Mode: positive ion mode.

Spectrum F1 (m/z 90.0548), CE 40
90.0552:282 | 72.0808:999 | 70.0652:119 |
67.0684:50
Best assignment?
Composition C3H8NO2+; not identified further. A better scan would help confirm this. Much of the strong signal is not assigned to this ion. RT 412 s.

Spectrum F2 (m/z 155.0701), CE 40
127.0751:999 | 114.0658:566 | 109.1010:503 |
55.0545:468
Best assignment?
Tentative composition C8H11O3+. Estimated probability 0.83. The spectrum may be mixed. RT 414 s.
Peak formulas, by exact mass: 55.0545 = C4H7+ (loss of C4H4O3); 127.0751 = C7H11O2+ (loss of CO)
Ranked candidates for C8H10O3 [M+H]+: 4-acetyl-5-oxohex-3-enal, CC(=O)C(=CCC=O)C(C)=O 14%; 3-hydroxy-4-(2-methylpropyl)cyclobut-3-ene-1,2-dione, CC(C)Cc1c(O)c(=O)c1=O 5%; (2,4,5-trimethylfuran-3-yl) formate, Cc1oc(C)c(OC=O)c1C 4%; none of these 77%

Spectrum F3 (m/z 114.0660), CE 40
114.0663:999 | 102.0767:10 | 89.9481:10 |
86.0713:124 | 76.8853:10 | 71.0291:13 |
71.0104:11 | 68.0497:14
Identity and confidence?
Ion C4H8N3O+, likely [M+H]+ of C4H7N3O; structure open. A better scan would help confirm this. Estimated probability 0.82. RT 416 s.
Peak formulas, by exact mass: 86.0713 = C3H8N3+ (loss of CO); 114.0663 = C4H8N3O+ (precursor)

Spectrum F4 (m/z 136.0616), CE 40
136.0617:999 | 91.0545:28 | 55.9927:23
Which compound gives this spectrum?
Composition C5H6N5+; not identified further. A better scan would help confirm this. RT 417 s.

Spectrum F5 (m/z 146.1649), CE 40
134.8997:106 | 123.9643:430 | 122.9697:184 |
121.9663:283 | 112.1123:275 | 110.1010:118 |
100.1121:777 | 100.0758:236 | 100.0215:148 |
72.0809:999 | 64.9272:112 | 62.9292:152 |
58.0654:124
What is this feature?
[M+H]+ of C7H19N3; best candidate, uncertain: spermidine, NCCCCNCCCN. The spectrum may be mixed. RT 417 s.

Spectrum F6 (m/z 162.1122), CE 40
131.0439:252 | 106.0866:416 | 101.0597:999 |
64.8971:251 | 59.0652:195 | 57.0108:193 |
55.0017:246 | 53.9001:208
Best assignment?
Tentative composition C7H16NO3+. Estimated probability 0.86. RT 421 s.
Peak formulas, by exact mass: 101.0597 = C5H9O2+ (loss of C2H7NO); 106.0866 = C4H12NO2+ (loss of C3H4O)

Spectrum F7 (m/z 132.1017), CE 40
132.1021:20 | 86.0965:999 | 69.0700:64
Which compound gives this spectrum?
[M+H]+ of C6H13NO2; a weak lead is Isoleucine, CCC(C)C(N)C(=O)O or something close to it. Likely class: Carboxylic acids and derivatives. Estimated probability 0.53. RT 422 s.
Peak formulas, by exact mass: 69.0700 = C5H9+ (loss of CH5NO2); 86.0965 = C5H12N+ (loss of CH2O2); 132.1021 = C6H14NO2+ (precursor)
Ranked candidates for C6H13NO2 [M+H]+: Isoleucine, CCC(C)C(N)C(=O)O 32%; Leucine, CC(C)CC(N)C(=O)O 9%; Norleucine, CCCCC(N)C(=O)O 3%; none of these 56%

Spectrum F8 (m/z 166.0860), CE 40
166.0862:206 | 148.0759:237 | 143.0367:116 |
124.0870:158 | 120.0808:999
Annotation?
Ion C9H12NO2+, likely [M+H]+ of C9H11NO2; structure open. Estimated probability 0.82. RT 423 s.
Peak formulas, by exact mass: 120.0808 = C8H10N+ (loss of CH2O2); 148.0759 = C9H10NO+ (loss of H2O); 166.0862 = C9H12NO2+ (precursor)
Ranked candidates for C9H11NO2 [M+H]+: Atrolactamide, CC(O)(C(N)=O)c1ccccc1 36%; none of these 64%

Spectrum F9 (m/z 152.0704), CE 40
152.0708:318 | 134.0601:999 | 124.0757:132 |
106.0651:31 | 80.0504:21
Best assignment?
Ion C8H10NO2+, likely [M+H]+ of C8H9NO2; structure open. Estimated probability 0.79. RT 426 s.
Peak formulas, by exact mass: 124.0757 = C7H10NO+ (loss of CO); 134.0601 = C8H8NO+ (loss of H2O); 152.0708 = C8H10NO2+ (precursor)
Ranked candidates: N-Methylanthranilic Acid, CNc1ccccc1C(=O)O as [M+H]+ 30%; pyridoxine, Cc1ncc(CO)c(CO)c1O as [M+H-H2O]+ 7%; 2-Amino-3-methylbenzoic acid, Cc1cccc(C(=O)O)c1N as [M+H]+ 4%; none of these 59%

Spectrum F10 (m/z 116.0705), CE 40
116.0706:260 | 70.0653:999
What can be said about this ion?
[M+H]+ of C5H9NO2; probably Proline, O=C(O)C1CCCN1 or a near isomer. Likely class: Carboxylic acids and derivatives. Estimated probability 0.84. RT 428 s.
Peak formulas, by exact mass: 70.0653 = C4H8N+ (loss of CH2O2); 116.0706 = C5H10NO2+ (precursor)
Ranked candidates for C5H9NO2 [M+H]+: Proline, O=C(O)C1CCCN1 49%; none of these 51%

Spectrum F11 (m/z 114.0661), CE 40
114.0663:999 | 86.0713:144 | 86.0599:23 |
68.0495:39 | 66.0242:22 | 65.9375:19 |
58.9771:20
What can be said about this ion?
[M+H]+ of C4H7N3O; best candidate, uncertain: Creatinine, CN1CC(=O)NC1=N. Likely class: Carboxylic acids and derivatives. Estimated probability 0.56. RT 428 s.
Peak formulas, by exact mass: 86.0713 = C3H8N3+ (loss of CO); 114.0663 = C4H8N3O+ (precursor)
Ranked candidates: Creatinine, CN1CC(=O)NC1=N as [M+H]+ 56%; Creatine, CN(CC(=O)O)C(=N)N as [M+H-H2O]+ 5%; none of these 39%

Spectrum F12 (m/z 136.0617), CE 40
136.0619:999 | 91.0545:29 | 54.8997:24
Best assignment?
Composition C5H6N5+; not identified further. A better scan would help confirm this. RT 429 s.

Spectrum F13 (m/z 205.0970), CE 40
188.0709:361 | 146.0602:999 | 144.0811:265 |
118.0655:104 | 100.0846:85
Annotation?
[M+H]+ of C11H12N2O2, probably Tryptophan, NC(Cc1c[nH]c2ccccc12)C(=O)O. Estimated probability 0.72. RT 430 s.
Peak formulas, by exact mass: 118.0655 = C8H8N+ (loss of C3H5NO2); 144.0811 = C10H10N+ (loss of CH3NO2); 146.0602 = C9H8NO+ (loss of C2H5NO); 188.0709 = C11H10NO2+ (loss of NH3)
Ranked candidates for C11H12N2O2 [M+H]+: Tryptophan, NC(Cc1c[nH]c2ccccc12)C(=O)O 72%; none of these 28%

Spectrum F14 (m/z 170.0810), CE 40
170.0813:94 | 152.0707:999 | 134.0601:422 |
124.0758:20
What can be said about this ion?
[M+H]+ of C8H11NO3; probably pyridoxine, Cc1ncc(CO)c(CO)c1O or a near isomer. Estimated probability 0.85. RT 431 s.
Peak formulas, by exact mass: 134.0601 = C8H8NO+ (loss of 2 H2O); 152.0707 = C8H10NO2+ (loss of H2O); 170.0813 = C8H12NO3+ (precursor)
Ranked candidates for C8H11NO3 [M+H]+: pyridoxine, Cc1ncc(CO)c(CO)c1O 46%; none of these 54%

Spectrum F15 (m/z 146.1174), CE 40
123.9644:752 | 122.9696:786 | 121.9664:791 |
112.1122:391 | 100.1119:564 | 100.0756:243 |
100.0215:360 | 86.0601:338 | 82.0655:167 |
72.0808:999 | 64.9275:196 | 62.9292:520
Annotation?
Composition C7H16NO2+; not identified further. Much of the strong signal is not assigned to this ion. The spectrum may be mixed. RT 431 s.

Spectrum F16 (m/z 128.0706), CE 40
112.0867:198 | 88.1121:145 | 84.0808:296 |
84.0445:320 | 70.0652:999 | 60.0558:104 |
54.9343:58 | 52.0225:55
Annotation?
Tentative composition C6H10NO2+. Estimated probability 0.87. RT 433 s.
Peak formulas, by exact mass: 70.0652 = C4H8N+ (loss of C2H2O2); 84.0445 = C4H6NO+ (loss of C2H4O); 84.0808 = C5H10N+ (loss of CO2)

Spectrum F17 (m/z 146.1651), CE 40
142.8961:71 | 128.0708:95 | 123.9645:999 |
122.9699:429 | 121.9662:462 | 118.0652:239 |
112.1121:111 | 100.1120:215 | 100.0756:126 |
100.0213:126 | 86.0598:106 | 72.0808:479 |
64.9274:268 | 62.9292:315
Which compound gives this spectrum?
Composition C7H20N3+; not identified further. Much of the strong signal is not assigned to this ion. The spectrum may be mixed. RT 433 s.

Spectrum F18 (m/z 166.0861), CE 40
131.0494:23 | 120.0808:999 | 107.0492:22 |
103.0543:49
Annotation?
[M+H]+ of C9H11NO2, probably Phenylalanine, NC(Cc1ccccc1)C(=O)O. Estimated probability 0.79. RT 435 s.
Peak formulas, by exact mass: 103.0543 = C8H7+ (loss of CH5NO2); 120.0808 = C8H10N+ phenylalanine immonium
Ranked candidates for C9H11NO2 [M+H]+: Phenylalanine, NC(Cc1ccccc1)C(=O)O 79%; none of these 21%

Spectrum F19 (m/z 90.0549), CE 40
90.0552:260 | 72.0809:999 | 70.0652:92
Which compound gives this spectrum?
Composition C3H8NO2+; not identified further. Much of the strong signal is not assigned to this ion. RT 436 s.

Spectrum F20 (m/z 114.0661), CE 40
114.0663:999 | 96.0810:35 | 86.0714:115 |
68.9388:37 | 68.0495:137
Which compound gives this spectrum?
Ion C4H8N3O+, likely [M+H]+ of C4H7N3O; structure open. RT 442 s.

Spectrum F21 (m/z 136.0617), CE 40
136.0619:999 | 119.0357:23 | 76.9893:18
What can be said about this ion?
Tentative composition C5H6N5+. A better scan would help confirm this. Estimated probability 0.90. RT 442 s.
Peak formulas, by exact mass: 119.0357 = C5H3N4+ (loss of NH3); 136.0619 = C5H6N5+ (precursor)

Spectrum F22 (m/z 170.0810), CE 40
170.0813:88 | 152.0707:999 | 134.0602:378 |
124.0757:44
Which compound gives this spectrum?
[M+H]+ of C8H11NO3; probably pyridoxine, Cc1ncc(CO)c(CO)c1O or a near isomer. Likely class: Pyridines and derivatives. Estimated probability 0.85. RT 443 s.
Peak formulas, by exact mass: 124.0757 = C7H10NO+ (loss of CH2O2); 134.0602 = C8H8NO+ (loss of 2 H2O); 152.0707 = C8H10NO2+ (loss of H2O); 170.0813 = C8H12NO3+ (precursor)
Ranked candidates for C8H11NO3 [M+H]+: pyridoxine, Cc1ncc(CO)c(CO)c1O 46%; none of these 54%

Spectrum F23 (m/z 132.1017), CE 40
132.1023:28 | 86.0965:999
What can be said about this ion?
Ion C6H14NO2+, likely [M+H]+ of C6H13NO2; structure open. A better scan would help confirm this. Estimated probability 0.92. RT 447 s.
Peak formulas, by exact mass: 86.0965 = C5H12N+ (loss of CH2O2); 132.1023 = C6H14NO2+ (precursor)
Ranked candidates for C6H13NO2 [M+H]+: Isoleucine, CCC(C)C(N)C(=O)O 48%; Leucine, CC(C)CC(N)C(=O)O 8%; Norleucine, CCCCC(N)C(=O)O 3%; none of these 41%

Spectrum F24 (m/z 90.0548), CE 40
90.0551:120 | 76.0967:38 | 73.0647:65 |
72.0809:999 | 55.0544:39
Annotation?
Composition C3H8NO2+; not identified further. Much of the strong signal is not assigned to this ion. RT 448 s.

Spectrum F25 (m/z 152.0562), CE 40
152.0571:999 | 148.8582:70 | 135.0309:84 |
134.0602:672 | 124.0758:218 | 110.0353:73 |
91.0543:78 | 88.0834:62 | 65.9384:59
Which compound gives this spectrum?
Formula: undetermined. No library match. The spectrum may be mixed. RT 448 s.

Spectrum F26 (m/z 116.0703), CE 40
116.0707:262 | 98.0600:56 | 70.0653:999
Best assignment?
[M+H]+ of C5H9NO2, probably Proline, O=C(O)C1CCCN1. Estimated probability 0.80. RT 452 s.
Peak formulas, by exact mass: 70.0653 = C4H8N+ pyrrolinium (proline/pyrrolidine immonium); 98.0600 = C5H8NO+ (loss of H2O); 116.0707 = C5H10NO2+ (precursor)
Ranked candidates for C5H9NO2 [M+H]+: Proline, O=C(O)C1CCCN1 80%; none of these 20%

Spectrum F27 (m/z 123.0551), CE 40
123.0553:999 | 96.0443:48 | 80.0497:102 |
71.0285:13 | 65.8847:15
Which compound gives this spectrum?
Ion C6H7N2O+, likely [M+H]+ of C6H6N2O; structure open. Estimated probability 0.89. RT 452 s.
Peak formulas, by exact mass: 80.0497 = C5H6N+ (loss of HNCO); 96.0443 = C5H6NO+ (loss of HCN); 123.0553 = C6H7N2O+ (precursor)
Ranked candidates for C6H6N2O [M+H]+: Nicotinamide, NC(=O)c1cccnc1 30%; Isonicotinamide, NC(=O)c1ccncc1 30%; none of these 40%

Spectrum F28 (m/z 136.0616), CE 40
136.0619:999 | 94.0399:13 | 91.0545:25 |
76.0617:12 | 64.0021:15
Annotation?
Tentative composition C5H6N5+. RT 453 s.

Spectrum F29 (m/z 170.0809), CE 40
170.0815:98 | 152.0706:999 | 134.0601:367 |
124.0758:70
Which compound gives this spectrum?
[M+H]+ of C8H11NO3; probably pyridoxine, Cc1ncc(CO)c(CO)c1O or a near isomer. Estimated probability 0.85. RT 455 s.
Peak formulas, by exact mass: 124.0758 = C7H10NO+ (loss of CH2O2); 134.0601 = C8H8NO+ (loss of 2 H2O); 152.0706 = C8H10NO2+ (loss of H2O); 170.0815 = C8H12NO3+ (precursor)
Ranked candidates for C8H11NO3 [M+H]+: pyridoxine, Cc1ncc(CO)c(CO)c1O 46%; none of these 54%

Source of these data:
Organism or sample type: Mus musculus
Instrument: Thermo Q Exactive Plus Orbitrap
Preparation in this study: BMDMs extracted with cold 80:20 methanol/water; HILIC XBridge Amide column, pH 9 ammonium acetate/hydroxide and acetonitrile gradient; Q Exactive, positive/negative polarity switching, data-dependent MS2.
Treatment: untreated
Genotype: wild type
Material: bone marrow-derived macrophages
This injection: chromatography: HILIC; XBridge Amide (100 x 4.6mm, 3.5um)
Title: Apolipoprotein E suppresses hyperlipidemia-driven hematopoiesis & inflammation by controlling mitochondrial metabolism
